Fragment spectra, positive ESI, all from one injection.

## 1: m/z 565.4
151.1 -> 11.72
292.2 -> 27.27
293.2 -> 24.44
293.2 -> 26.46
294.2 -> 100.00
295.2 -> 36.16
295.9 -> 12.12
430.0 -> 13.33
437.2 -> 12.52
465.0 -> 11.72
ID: Ion formula probably C36H50N2NaO2+. This ion alone may not settle the call. Observed at 3.7 min.

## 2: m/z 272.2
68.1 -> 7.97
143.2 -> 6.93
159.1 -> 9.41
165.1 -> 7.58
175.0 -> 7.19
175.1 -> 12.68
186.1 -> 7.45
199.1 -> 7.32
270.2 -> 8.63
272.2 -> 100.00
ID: Ion formula probably C17H22NO2+. Observed at 6.6 min.

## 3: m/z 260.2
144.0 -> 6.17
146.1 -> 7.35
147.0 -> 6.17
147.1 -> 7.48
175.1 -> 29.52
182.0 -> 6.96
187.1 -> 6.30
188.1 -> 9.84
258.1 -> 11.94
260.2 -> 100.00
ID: Ion formula probably C16H22NO2+. Observed at 7.3 min.

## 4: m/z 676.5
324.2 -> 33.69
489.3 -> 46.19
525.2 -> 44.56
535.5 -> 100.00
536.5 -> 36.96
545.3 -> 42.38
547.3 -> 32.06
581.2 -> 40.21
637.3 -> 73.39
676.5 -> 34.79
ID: A weak lead: PE 31:1, C36H70NO8P, [M+H]+. Observed at 8.4 min.

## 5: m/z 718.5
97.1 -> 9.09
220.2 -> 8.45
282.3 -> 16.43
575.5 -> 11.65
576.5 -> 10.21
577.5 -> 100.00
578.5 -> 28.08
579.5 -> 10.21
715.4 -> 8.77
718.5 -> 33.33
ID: Likely the lipid PE 34:1 (C39H76NO8P, [M+H]+). (p = 0.75). Observed at 8.5 min.

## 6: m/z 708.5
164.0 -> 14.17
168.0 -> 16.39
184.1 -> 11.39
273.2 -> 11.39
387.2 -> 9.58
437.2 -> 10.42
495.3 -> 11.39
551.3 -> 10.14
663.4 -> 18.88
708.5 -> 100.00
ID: Ion formula probably C37H68NNaO8P+. Observed at 9.5 min.

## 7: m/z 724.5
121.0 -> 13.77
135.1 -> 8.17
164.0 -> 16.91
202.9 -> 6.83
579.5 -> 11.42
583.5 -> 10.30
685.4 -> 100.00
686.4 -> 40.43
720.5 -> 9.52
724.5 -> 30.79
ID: Ion formula probably C38H72NNaO8P+. Observed at 9.5 min.

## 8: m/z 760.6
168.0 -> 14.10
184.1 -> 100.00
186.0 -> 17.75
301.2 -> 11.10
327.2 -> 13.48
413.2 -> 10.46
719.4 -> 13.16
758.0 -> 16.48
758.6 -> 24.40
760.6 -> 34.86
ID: Ion formula probably C42H83NO8P+. Observed at 9.7 min.

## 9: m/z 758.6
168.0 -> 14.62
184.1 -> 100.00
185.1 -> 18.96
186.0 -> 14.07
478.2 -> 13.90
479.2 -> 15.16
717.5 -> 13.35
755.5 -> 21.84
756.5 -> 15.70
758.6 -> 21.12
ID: Ion formula probably C42H81NO8P+. Observed at 9.7 min.

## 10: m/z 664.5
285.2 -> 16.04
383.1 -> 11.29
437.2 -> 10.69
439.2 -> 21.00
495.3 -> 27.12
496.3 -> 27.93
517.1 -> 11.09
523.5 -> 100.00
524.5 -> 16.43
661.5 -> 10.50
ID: Ion formula probably C35H71NO8P+. Observed at 9.9 min.

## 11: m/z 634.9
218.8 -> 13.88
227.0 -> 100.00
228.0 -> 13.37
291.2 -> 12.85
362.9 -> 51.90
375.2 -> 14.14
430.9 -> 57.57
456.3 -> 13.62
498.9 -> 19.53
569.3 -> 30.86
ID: Likely inorganic or metal-containing ion. (p = 0.65). Observed at 11.2 min.

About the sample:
Sample origin: Pseudomonas
Instrument: maXis
Preparation in this study: Bacterial cultures extracted with ethyl acetate or methanol; LC-MS on a maXis qTOF.
Sample metadata: extract: ethyl acetate
Title: Pseudomonas Isolates HumanLung CF
